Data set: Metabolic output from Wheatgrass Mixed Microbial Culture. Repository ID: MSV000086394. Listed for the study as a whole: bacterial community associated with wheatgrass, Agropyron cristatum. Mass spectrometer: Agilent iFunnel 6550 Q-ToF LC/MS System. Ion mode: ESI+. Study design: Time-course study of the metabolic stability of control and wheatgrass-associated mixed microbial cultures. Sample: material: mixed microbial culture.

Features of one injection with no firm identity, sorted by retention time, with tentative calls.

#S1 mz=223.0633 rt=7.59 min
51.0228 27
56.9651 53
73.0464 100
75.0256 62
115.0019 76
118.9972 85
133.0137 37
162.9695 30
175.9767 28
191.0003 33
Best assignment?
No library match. No formula scored well. Small ions: 51.0228 C4H3+.

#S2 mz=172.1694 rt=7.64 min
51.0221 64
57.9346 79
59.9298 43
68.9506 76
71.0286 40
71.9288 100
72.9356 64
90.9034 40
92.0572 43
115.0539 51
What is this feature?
Best ion formula, uncertain: C10H22NO+. Much of the strong signal is not assigned to this ion.

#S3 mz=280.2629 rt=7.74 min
55.0535 53 C4H7+
57.0690 41 C4H9+
68.0486 43 C4H6N+
79.0531 22
81.0681 21
82.0652 100 C5H8N+
83.0729 46
94.0643 29 C6H8N+
96.0809 80 C6H10N+
180.9189 32
Which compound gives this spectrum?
Best ion formula, uncertain: C18H34NO+. Confidence 0.79.
